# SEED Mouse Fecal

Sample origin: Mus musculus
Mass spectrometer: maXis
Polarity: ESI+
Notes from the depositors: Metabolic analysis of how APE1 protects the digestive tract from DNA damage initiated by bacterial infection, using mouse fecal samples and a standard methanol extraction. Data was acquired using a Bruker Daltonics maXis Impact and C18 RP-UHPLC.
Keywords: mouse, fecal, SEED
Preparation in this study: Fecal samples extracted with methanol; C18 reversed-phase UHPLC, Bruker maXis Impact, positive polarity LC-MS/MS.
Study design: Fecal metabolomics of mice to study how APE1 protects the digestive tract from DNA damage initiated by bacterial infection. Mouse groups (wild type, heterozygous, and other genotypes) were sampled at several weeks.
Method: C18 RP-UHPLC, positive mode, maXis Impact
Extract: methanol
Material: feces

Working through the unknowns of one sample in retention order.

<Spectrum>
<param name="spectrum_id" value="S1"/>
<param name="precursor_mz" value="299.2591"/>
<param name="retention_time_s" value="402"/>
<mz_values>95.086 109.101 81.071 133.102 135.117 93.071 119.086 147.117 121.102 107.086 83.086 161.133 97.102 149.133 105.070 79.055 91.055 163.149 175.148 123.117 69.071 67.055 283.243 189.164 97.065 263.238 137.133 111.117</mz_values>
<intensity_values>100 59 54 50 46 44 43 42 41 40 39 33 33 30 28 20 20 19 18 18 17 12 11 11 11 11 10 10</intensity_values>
<assignment>"C7H11+" "C8H13+" "C6H9+" "C10H13+" "C10H15+" "C7H9+" "C9H11+" "C11H15+" "C9H13+" "C8H11+" "C6H11+" "C12H17+" "C7H13+" "C11H17+" "C8H9+" "C6H7+" "C7H7+" "C12H19+" "" "C9H15+" "C5H9+" "C5H7+" "" "" "C6H9O+" "C18H31O+ (loss of 2 H2O)" "C10H17+" "C8H15+"</assignment>
</Spectrum>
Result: Tentatively the lipid FA 18:1;O (C18H34O3, [M+H]+).

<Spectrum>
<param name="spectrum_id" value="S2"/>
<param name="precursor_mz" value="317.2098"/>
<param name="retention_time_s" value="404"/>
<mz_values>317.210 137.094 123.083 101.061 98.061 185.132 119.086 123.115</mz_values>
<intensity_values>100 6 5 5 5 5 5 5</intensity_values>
<assignment>"C18H30NaO3+ (precursor)" "C7H14NaO+" "" "C5H9O2+" "" "" "C9H11+" ""</assignment>
</Spectrum>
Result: Ion formula probably C18H30NaO3+. A better scan would help confirm this.

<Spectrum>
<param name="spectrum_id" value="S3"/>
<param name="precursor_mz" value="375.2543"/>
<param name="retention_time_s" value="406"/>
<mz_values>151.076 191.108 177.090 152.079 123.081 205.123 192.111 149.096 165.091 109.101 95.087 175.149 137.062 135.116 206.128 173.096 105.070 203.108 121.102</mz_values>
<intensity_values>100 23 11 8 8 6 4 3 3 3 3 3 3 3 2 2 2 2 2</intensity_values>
<assignment>"C9H11O2+" "C12H15O2+" "C11H13O2+" "" "C8H11O+" "C13H17O2+" "" "" "" "" "" "" "" "" "" "" "" "" ""</assignment>
</Spectrum>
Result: [M+H]+ of C23H34O4; best candidate, uncertain: CC(=CCCC1(C)CCc2cc(O)c(C)c(C)c2O1)CCCC(C)C(=O)O.
Possible structures for C23H34O4 [M+H]+ (probability): CC(=CCCC1(C)CCc2cc(O)c(C)c(C)c2O1)CCCC(C)C(=O)O, p=59%; none of these, p=41%

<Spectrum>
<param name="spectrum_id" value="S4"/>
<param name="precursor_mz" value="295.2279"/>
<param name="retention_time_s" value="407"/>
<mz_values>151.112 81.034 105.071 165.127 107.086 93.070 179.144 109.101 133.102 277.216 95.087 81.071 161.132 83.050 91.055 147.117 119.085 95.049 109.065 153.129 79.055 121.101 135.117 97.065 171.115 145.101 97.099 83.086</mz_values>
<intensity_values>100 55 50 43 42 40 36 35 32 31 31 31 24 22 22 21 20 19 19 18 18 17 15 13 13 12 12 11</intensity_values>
<assignment>"C10H15O+" "C5H5O+" "C8H9+" "C11H17O+" "C8H11+" "C7H9+" "C12H19O+" "C8H13+" "C10H13+" "C18H29O2+ (loss of H2O)" "C7H11+" "C6H9+" "C12H17+" "C5H7O+" "C7H7+" "C11H15+" "C9H11+" "C6H7O+" "C7H9O+" "C10H17O+" "C6H7+" "C9H13+" "C10H15+" "C6H9O+" "" "C11H13+" "" "C6H11+"</assignment>
</Spectrum>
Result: Tentatively the lipid FA 18:3;O (C18H30O3, [M+H]+).

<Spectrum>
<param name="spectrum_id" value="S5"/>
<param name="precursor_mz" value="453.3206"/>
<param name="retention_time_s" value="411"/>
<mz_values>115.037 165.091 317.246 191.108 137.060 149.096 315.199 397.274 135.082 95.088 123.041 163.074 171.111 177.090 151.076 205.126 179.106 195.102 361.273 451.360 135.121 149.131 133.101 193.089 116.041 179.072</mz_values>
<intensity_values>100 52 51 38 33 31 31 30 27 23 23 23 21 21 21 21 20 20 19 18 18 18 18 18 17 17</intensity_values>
<assignment>"C3H8NaO3+" "C10H13O2+" "" "C12H15O2+" "C8H9O2+" "C10H13O+" "" "" "C9H11O+" "" "C5H8NaO2+" "C8H12NaO2+" "" "C9H14NaO2+" "C9H11O2+" "" "" "C11H15O3+" "" "" "" "" "C10H13+" "" "" "C10H11O3+"</assignment>
</Spectrum>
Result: Ion formula probably C24H46NaO6+. A better scan would help confirm this.
Possible structures for C24H46O6 [M+Na]+ (probability): Sorbitan stearate, CCCCCCCCCCCCCCCCCC(=O)OCC(O)C1OCC(O)C1O, p=20%; none of these, p=80%

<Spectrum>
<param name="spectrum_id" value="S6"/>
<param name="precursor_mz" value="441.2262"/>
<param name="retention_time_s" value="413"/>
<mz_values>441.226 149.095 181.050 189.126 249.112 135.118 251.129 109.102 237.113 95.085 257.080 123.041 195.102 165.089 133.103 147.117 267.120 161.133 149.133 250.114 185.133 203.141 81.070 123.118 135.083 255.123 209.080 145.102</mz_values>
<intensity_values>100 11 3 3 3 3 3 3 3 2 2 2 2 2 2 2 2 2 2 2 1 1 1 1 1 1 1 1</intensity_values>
<assignment>"C24H34NaO6+ (precursor)" "" "C9H9O4+" "" "" "C10H15+" "C14H19O4+" "C8H13+" "C13H17O4+" "C7H11+" "" "C5H8NaO2+" "C11H15O3+" "C8H14NaO2+" "C10H13+" "C11H15+" "C12H20NaO5+" "C12H17+" "C11H17+" "" "C14H17+" "C12H20NaO+" "C6H9+" "C9H15+" "" "" "" "C11H13+"</assignment>
</Spectrum>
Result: Ion formula probably C24H34NaO6+. A better scan would help confirm this.

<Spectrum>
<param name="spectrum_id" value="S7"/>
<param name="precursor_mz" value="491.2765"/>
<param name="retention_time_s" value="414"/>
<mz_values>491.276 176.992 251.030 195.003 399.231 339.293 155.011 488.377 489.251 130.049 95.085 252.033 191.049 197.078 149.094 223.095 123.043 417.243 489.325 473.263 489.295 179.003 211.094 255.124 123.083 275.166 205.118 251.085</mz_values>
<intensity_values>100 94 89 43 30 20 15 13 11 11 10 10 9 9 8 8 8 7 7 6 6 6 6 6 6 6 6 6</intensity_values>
<assignment>"C22H45NaO8P+ (precursor)" "C3H7NaO5P+" "" "C3H9NaO6P+" "" "C21H39O3+" "" "" "" "" "C7H11+" "" "" "C8H14NaO4+" "C8H14NaO+" "" "" "" "" "C22H43NaO7P+ (loss of H2O)" "" "" "C9H16NaO4+" "C13H19O5+" "" "" "" ""</assignment>
</Spectrum>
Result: Tentatively the lipid LPG O-16:1 (C22H45O8P, [M+Na]+).

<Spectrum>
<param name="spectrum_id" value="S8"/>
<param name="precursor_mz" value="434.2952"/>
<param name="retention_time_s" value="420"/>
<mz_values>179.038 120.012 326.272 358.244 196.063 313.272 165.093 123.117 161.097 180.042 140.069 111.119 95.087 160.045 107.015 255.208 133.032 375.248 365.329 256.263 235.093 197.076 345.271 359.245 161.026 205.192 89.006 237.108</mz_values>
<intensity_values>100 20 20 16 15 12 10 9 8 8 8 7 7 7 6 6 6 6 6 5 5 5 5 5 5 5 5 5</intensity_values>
<assignment>"C6H11O4S+" "C3H6NO2S+" "C19H36NO3+" "C19H36NO3S+ (loss of C3H8O2)" "C6H14NO4S+" "C19H37O3+" "C7H17O2S+" "C9H15+" "C11H13O+" "" "" "" "C7H11+" "" "" "" "C5H9O2S+" "" "" "C16H34NO+" "" "" "" "" "C6H9O3S+" "" "C3H5OS+" ""</assignment>
</Spectrum>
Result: Tentatively CCCCCCCCCCCCCCCC(=O)NC(CSCC(O)CO)C(=O)O or a related isomer (C22H43NO5S, [M+H]+).
Possible structures for C22H43NO5S [M+H]+ (probability): CCCCCCCCCCCCCCCC(=O)NC(CSCC(O)CO)C(=O)O, p=58%; CCCCCCCCCCCCCCCC(=O)NC(CSC(CO)CO)C(=O)O, p=4%; none of these, p=38%

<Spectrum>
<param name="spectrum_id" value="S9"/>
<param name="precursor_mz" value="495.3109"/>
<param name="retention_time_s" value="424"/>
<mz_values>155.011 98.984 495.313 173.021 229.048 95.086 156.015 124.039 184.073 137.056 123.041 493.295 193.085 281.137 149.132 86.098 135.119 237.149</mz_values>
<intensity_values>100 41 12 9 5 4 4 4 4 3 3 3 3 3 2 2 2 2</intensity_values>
<assignment>"C3H8O5P+" "H4O4P+" "C24H48O8P+ (precursor)" "C3H10O6P+" "C6H14O7P+" "C7H11+" "" "" "" "" "" "" "" "" "" "" "" ""</assignment>
</Spectrum>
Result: Ion C24H48O8P+, likely [M+H]+ of C24H47O8P; structure open. Likely class: Glycerophospholipids.

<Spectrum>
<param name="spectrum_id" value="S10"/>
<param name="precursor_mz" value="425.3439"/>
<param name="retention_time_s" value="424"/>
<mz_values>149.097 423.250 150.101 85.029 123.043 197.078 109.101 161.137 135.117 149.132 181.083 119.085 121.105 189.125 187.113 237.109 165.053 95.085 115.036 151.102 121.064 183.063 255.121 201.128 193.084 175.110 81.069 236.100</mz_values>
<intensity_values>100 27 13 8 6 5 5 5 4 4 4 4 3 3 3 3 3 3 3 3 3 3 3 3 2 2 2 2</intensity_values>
<assignment>"C10H13O+" "" "" "C4H5O2+" "C7H7O2+" "" "C8H13+" "" "C10H15+" "C11H17+" "" "" "" "" "" "" "" "" "" "" "" "" "" "" "" "" "" ""</assignment>
</Spectrum>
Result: Ion formula probably C29H45O2+. A better scan would help confirm this.

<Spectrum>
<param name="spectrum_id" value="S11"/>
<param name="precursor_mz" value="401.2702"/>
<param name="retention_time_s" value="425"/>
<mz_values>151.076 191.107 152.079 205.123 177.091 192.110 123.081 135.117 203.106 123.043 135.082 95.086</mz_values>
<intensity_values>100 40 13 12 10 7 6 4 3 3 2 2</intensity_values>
<assignment>"C9H11O2+" "C12H15O2+" "" "C13H17O2+" "C11H13O2+" "" "C8H11O+" "C10H15+" "" "" "" ""</assignment>
</Spectrum>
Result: [M+H]+ of C25H36O4; best candidate, uncertain: 11'-carboxy-gamma-tocotrienol, CC(=CCCC1(C)CCc2cc(O)c(C)c(C)c2O1)CCC=C(C)CCC(=O)O.
Possible structures for C25H36O4 [M+H]+ (probability): 11'-carboxy-gamma-tocotrienol, CC(=CCCC1(C)CCc2cc(O)c(C)c(C)c2O1)CCC=C(C)CCC(=O)O, p=57%; none of these, p=43%

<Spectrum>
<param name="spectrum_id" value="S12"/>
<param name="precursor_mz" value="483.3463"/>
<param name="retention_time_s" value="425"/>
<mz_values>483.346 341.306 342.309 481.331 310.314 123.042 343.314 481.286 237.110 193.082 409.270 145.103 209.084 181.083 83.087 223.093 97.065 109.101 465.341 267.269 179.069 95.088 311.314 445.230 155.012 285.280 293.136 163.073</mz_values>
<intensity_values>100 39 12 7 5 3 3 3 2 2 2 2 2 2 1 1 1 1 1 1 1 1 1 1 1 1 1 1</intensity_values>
<assignment>"C29H48NaO4+ (precursor)" "C21H41O3+" "" "" "" "C5H8NaO2+" "" "" "C11H18NaO4+" "C9H14NaO3+" "C25H38NaO3+ (loss of C4H10O)" "C11H13+" "" "" "" "" "" "" "" "" "" "" "" "" "" "" "" ""</assignment>
</Spectrum>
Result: Ion formula probably C29H48NaO4+. This spectrum alone may not be enough to confirm it.
Possible structures for C29H48O4 [M+Na]+ (probability): 1-O-decyl 2-O-undecyl benzene-1,2-dicarboxylate, CCCCCCCCCCCOC(=O)c1ccccc1C(=O)OCCCCCCCCCC, p=15%; 1-O-decyl 2-O-(9-methyldecyl) benzene-1,2-dicarboxylate, CCCCCCCCCCOC(=O)c1ccccc1C(=O)OCCCCCCCCC(C)C, p=5%; CC(C)CCCCCCCCOC(=O)c1ccccc1C(=O)OCCCCCCCC(C)C, p=4%; 2-O-(8-methylnonyl) 1-O-undecyl benzene-1,2-dicarboxylate, CCCCCCCCCCCOC(=O)c1ccccc1C(=O)OCCCCCCCC(C)C, p=3%; none of these, p=73%

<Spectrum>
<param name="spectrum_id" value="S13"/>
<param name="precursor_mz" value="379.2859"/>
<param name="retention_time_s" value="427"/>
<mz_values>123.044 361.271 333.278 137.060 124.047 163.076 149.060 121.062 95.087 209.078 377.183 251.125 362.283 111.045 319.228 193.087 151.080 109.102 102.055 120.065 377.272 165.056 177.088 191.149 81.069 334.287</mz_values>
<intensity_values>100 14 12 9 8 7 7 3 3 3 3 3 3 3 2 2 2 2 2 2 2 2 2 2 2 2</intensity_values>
<assignment>"C7H7O2+" "C23H37O3+ (loss of H2O)" "C22H37O2+ (loss of CH2O2)" "C8H9O2+" "" "C10H11O2+" "C9H9O2+" "" "" "" "" "" "" "" "" "" "" "" "" "" "" "" "" "" "" ""</assignment>
</Spectrum>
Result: Ion C23H39O4+, likely [M+H]+ of C23H38O4; structure open.
Possible structures for C23H38O4 [M+H]+ (probability): 17-(3,5-dihydroxyphenyl)heptadecanoic acid, O=C(O)CCCCCCCCCCCCCCCCc1cc(O)cc(O)c1 (in silico), p=13%; CC(CCCCCCCCCCCCCCc1cc(O)cc(O)c1)C(=O)O (in silico), p=3%; none of these, p=84%

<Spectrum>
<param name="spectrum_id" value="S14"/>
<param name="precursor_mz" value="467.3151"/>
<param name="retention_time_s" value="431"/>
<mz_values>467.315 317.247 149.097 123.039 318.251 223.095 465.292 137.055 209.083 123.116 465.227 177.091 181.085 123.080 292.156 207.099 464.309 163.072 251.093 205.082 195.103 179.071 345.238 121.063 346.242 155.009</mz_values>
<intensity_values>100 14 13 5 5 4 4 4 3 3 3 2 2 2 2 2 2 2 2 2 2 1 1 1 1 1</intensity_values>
<assignment>"C28H44NaO4+ (precursor)" "" "C10H13O+" "" "" "" "" "" "C11H13O4+" "" "" "C11H13O2+" "" "C8H11O+" "" "C10H16NaO3+" "" "C8H12NaO2+" "" "" "C11H15O3+" "C10H11O3+" "C20H34NaO3+" "C6H10NaO+" "" ""</assignment>
</Spectrum>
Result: Ion C28H44NaO4+, likely [M+Na]+ of C28H44O4; structure open. Likely class: Prenol lipids. This ion alone may not settle the call.

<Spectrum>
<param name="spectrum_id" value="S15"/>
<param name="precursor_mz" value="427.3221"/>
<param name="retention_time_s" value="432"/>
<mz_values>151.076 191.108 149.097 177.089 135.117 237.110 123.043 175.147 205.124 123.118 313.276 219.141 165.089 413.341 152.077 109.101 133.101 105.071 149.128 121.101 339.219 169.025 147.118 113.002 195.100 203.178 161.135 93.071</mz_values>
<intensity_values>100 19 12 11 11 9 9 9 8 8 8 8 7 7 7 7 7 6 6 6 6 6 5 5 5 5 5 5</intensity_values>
<assignment>"C9H11O2+" "C12H15O2+" "C10H13O+" "" "C10H15+" "" "" "C13H19+" "C13H17O2+" "C9H15+" "C19H37O3+" "" "" "" "" "C8H13+" "C10H13+" "C8H9+" "" "C9H13+" "" "" "C11H15+" "" "C11H15O3+" "C15H23+" "" "C7H9+"</assignment>
</Spectrum>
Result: The ion is C28H43O3+. A better scan would help confirm this.

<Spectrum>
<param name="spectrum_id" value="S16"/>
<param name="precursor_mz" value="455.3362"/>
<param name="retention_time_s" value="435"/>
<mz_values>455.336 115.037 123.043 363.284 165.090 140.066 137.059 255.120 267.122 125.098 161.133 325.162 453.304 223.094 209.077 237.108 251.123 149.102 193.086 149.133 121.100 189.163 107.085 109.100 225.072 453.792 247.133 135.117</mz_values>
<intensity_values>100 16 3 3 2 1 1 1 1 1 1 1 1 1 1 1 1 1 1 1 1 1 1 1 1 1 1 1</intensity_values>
<assignment>"C24H48NaO6+ (precursor)" "C3H8NaO3+" "" "C21H40NaO3+ (loss of C3H8O3)" "" "" "" "C11H20NaO5+" "" "C8H13O+" "C12H17+" "" "" "" "" "" "" "" "" "C11H17+" "" "" "C8H11+" "" "" "" "" "C10H15+"</assignment>
</Spectrum>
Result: Ion formula probably C24H48NaO6+. A better scan would help confirm this.

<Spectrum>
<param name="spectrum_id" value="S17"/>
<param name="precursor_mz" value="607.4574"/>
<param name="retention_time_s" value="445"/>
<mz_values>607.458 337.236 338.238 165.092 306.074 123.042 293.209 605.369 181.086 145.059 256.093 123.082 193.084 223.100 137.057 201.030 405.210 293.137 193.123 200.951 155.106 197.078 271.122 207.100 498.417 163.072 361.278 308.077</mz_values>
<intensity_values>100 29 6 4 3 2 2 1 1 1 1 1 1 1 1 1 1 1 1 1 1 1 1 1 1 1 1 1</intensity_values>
<assignment>"C34H64NaO7+ (precursor)" "" "" "C10H13O2+" "" "C5H8NaO2+" "" "" "C10H13O3+" "" "" "" "" "" "" "" "" "" "" "" "" "" "" "" "" "" "" ""</assignment>
</Spectrum>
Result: Ion formula probably C34H64NaO7+. A better scan would help confirm this.

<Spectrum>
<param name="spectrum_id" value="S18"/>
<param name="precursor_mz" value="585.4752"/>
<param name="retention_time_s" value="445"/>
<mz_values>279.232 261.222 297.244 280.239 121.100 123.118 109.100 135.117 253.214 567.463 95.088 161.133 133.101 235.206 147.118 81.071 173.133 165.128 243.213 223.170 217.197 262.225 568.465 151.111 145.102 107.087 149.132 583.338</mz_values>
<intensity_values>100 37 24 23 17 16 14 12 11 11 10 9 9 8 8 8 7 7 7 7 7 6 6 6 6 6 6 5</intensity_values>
<assignment>"C18H31O2+" "C18H29O+" "C18H33O3+" "" "C9H13+" "C9H15+" "C8H13+" "C10H15+" "" "C34H63O6+ (loss of H2O)" "" "C12H17+" "C10H13+" "C16H27O+" "C11H15+" "C6H9+" "C13H17+" "C11H17O+" "C18H27+" "C14H23O2+" "C16H25+" "" "" "C10H15O+" "C11H13+" "C8H11+" "C11H17+" ""</assignment>
</Spectrum>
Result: Ion formula probably C34H65O7+.

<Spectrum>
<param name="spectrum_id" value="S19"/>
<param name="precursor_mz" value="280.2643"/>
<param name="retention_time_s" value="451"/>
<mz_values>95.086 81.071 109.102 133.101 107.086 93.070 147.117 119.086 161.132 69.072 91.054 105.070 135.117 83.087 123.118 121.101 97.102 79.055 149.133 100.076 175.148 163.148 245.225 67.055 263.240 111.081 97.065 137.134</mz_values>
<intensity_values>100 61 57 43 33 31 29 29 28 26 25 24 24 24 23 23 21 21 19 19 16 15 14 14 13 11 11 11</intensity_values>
<assignment>"C7H11+" "C6H9+" "C8H13+" "C10H13+" "C8H11+" "C7H9+" "C11H15+" "C9H11+" "" "" "C7H7+" "C8H9+" "C10H15+" "C6H11+" "C9H15+" "C9H13+" "C7H13+" "C6H7+" "C11H17+" "C5H10NO+" "" "C12H19+" "C18H29+ (loss of H2O + NH3)" "C5H7+" "C18H31O+ (loss of NH3)" "C7H11O+" "C6H9O+" "C10H17+"</assignment>
</Spectrum>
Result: Likely the lipid FA 18:2 amide (C18H33NO, [M+H]+).
